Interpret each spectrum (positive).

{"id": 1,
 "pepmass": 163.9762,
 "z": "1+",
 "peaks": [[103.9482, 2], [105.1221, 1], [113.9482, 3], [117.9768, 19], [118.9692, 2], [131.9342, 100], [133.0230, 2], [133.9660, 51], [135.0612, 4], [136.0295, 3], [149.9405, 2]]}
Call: Likely inorganic or metal-containing ion. Elutes at 1137 s.

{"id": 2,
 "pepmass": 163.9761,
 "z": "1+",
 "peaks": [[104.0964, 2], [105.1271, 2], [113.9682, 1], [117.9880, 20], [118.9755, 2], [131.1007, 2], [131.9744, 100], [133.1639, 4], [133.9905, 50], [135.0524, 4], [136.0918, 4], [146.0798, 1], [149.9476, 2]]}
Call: Likely inorganic or metal-containing ion. A better scan would help confirm this. Elutes at 1140 s.

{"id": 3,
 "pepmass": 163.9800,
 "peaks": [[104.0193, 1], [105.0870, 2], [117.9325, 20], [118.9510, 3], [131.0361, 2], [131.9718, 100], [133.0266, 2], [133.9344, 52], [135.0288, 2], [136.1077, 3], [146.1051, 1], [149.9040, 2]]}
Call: Likely inorganic or metal-containing ion. A better scan would help confirm this. Elutes at 1131 s.

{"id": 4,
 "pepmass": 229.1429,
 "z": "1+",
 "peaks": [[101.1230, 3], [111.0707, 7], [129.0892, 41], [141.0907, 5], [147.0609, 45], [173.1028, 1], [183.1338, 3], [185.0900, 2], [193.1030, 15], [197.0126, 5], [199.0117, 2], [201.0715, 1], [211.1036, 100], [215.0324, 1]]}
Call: The ion is C12H21O4+. A better scan would help confirm this. Some main peaks are unassigned, so the spectrum may be mixed. Elutes at 1133 s.

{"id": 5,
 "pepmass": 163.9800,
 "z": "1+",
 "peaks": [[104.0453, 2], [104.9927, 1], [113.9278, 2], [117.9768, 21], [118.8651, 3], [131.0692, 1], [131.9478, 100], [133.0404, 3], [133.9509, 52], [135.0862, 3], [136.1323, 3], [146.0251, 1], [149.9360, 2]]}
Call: Likely inorganic or metal-containing ion. A better scan would help confirm this. Elutes at 1136 s.

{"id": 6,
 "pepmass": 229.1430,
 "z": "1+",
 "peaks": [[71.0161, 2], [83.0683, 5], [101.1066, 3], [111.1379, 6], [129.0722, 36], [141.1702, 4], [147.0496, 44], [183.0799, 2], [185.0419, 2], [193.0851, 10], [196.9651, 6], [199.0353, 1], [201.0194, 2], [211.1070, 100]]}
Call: The ion is C12H21O4+. A better scan would help confirm this. Some main peaks are unassigned, so the spectrum may be mixed. Elutes at 1144 s.

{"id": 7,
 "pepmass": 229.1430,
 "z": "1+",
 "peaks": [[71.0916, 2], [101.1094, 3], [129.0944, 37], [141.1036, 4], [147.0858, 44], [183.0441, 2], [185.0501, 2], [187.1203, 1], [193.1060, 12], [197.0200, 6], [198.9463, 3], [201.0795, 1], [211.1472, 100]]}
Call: Ion formula probably C12H21O4+. A better scan would help confirm this. Some main peaks are unassigned, so the spectrum may be mixed. Elutes at 1137 s.

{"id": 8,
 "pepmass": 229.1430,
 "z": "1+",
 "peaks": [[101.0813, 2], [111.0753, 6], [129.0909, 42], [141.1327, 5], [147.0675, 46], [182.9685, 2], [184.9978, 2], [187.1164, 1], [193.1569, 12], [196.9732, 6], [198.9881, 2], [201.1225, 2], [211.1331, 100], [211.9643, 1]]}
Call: Ion formula probably C12H21O4+. A better scan would help confirm this. Elutes at 1136 s.
Peak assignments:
- 211.1331 = C12H19O3+ loss of H2O
- 129.0909 = C7H13O2+

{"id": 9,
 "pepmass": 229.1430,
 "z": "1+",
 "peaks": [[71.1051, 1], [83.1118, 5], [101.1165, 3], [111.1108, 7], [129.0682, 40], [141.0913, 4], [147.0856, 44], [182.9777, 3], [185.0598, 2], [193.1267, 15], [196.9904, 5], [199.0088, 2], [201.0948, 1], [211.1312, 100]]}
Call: Ion formula probably C12H21O4+. A better scan would help confirm this. Elutes at 1143 s.
Peak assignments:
- 211.1312 = C12H19O3+ loss of H2O
- 141.0913 = C8H13O2+ loss of C4H8O2

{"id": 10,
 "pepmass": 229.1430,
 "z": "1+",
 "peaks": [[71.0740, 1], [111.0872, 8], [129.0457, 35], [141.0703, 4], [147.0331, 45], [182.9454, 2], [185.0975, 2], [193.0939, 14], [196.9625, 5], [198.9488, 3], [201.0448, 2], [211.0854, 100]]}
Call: Ion formula probably C12H21O4+. A better scan would help confirm this. Some main peaks are unassigned, so the spectrum may be mixed. Elutes at 1141 s.

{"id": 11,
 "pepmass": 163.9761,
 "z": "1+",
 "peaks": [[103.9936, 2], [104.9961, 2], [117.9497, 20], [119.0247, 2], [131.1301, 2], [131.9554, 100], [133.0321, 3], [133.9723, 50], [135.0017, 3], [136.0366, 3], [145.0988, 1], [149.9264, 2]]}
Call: Likely inorganic or metal-containing ion. A better scan would help confirm this. Elutes at 1132 s.

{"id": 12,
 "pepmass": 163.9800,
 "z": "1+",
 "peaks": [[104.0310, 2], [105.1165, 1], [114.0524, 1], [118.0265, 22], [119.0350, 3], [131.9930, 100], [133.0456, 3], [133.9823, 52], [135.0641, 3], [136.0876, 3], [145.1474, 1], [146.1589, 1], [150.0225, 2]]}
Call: Probably not a sample metabolite as such: chromium adduct ion, CrC5H6NO2+. A better scan would help confirm this. Elutes at 1141 s.

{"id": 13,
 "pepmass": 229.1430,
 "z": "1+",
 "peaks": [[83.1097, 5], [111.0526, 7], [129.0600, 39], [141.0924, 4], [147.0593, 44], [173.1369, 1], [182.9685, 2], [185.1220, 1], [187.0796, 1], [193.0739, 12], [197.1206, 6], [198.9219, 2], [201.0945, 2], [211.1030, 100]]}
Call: The ion is C12H21O4+. A better scan would help confirm this. Some main peaks are unassigned, so the spectrum may be mixed. Elutes at 1132 s.

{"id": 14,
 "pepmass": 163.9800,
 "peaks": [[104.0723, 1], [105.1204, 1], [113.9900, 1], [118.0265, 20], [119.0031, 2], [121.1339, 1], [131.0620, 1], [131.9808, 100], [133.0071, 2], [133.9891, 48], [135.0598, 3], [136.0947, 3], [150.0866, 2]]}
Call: Likely inorganic or metal-containing ion. A better scan would help confirm this. Elutes at 1133 s.

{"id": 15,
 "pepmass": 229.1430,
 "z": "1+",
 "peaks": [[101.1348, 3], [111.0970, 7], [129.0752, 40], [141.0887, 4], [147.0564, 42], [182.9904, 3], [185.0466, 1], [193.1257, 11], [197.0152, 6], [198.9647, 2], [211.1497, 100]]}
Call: The ion is C12H21O4+. A better scan would help confirm this. Some main peaks are unassigned, so the spectrum may be mixed. Elutes at 1131 s.

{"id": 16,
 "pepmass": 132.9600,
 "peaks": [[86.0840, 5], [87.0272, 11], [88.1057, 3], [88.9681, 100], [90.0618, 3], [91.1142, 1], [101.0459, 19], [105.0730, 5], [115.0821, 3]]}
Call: Likely inorganic or metal-containing ion. A better scan would help confirm this. Elutes at 1144 s.

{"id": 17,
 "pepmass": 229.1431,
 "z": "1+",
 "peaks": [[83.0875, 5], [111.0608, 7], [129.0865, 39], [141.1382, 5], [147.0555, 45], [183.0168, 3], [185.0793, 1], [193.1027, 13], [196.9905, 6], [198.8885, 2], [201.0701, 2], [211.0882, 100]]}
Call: Ion formula probably C12H21O4+. A better scan would help confirm this. Some main peaks are unassigned, so the spectrum may be mixed. Elutes at 1130 s.

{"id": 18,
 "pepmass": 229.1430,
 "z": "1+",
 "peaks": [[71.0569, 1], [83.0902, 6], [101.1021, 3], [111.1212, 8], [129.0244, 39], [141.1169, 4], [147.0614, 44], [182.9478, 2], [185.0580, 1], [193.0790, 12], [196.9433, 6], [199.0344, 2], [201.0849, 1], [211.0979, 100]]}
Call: The ion is C12H21O4+. A better scan would help confirm this. Some main peaks are unassigned, so the spectrum may be mixed. Elutes at 1135 s.

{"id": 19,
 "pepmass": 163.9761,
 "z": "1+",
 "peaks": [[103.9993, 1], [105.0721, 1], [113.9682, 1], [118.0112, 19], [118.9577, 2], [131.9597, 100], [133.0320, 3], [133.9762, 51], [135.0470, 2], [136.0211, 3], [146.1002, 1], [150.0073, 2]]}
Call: Likely inorganic or metal-containing ion. A better scan would help confirm this. Elutes at 1139 s.

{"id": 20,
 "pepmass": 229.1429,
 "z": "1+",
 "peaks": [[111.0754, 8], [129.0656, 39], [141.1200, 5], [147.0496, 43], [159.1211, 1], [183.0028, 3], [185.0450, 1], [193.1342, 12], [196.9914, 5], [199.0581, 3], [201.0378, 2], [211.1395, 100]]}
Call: Ion formula probably C12H21O4+. A better scan would help confirm this. Some main peaks are unassigned, so the spectrum may be mixed. Elutes at 1138 s.

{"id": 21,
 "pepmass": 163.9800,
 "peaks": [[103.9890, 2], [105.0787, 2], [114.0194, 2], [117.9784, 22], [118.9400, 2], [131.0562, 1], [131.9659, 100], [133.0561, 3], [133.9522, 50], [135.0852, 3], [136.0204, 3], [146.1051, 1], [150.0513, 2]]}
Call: Likely inorganic or metal-containing ion. A better scan would help confirm this. Elutes at 1144 s.

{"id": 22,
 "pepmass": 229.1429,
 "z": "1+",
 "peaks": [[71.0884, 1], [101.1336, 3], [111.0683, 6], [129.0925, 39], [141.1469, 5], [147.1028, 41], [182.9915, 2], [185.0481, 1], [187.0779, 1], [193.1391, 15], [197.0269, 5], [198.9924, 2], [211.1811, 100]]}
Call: Ion formula probably C12H21O4+. A better scan would help confirm this. Some main peaks are unassigned, so the spectrum may be mixed. Elutes at 1142 s.

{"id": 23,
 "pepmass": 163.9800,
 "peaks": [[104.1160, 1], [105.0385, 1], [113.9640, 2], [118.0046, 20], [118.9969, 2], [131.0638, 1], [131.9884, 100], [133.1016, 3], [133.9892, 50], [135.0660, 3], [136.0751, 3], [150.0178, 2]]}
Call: Probably not a sample metabolite as such: chromium adduct ion, CrC5H6NO2+. A better scan would help confirm this. Elutes at 1143 s.

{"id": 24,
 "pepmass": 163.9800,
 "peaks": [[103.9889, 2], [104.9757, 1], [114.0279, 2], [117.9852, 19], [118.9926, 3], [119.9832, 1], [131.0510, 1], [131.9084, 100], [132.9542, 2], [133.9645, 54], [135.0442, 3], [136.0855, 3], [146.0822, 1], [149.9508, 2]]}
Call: Likely inorganic or metal-containing ion. A better scan would help confirm this. Elutes at 1130 s.

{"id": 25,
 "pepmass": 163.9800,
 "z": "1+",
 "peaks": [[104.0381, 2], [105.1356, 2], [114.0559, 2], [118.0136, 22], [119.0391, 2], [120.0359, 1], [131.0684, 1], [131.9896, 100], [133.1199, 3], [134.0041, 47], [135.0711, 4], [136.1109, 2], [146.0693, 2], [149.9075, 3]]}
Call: Likely inorganic or metal-containing ion. A better scan would help confirm this. Elutes at 1134 s.

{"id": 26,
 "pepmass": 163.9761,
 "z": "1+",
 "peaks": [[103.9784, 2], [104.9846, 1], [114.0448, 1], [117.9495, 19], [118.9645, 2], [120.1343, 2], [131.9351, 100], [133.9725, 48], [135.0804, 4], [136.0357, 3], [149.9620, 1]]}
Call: Likely inorganic or metal-containing ion. A better scan would help confirm this. Elutes at 1138 s.

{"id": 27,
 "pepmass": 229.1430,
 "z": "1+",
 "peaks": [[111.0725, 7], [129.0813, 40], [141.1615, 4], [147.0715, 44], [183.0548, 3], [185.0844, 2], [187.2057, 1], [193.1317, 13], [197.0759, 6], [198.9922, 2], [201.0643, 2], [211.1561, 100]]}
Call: The ion is C12H21O4+. A better scan would help confirm this. Some main peaks are unassigned, so the spectrum may be mixed. Elutes at 1134 s.

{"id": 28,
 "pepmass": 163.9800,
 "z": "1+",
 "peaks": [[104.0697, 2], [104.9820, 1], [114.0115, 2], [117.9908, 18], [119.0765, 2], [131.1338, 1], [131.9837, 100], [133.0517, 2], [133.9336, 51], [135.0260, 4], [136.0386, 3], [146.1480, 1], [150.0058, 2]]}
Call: Likely inorganic or metal-containing ion. Elutes at 1135 s.

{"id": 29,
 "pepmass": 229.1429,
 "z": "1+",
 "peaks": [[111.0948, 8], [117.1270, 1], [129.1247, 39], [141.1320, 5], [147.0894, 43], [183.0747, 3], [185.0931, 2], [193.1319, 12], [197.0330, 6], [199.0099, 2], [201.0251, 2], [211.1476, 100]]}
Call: Ion formula probably C12H21O4+. A better scan would help confirm this. Some main peaks are unassigned, so the spectrum may be mixed. Elutes at 1140 s.

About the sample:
Source: Homo sapiens
Mass spectrometer: LTQ Orbitrap Velos (Thermo Scientific)
Material: maternal plasma
Title: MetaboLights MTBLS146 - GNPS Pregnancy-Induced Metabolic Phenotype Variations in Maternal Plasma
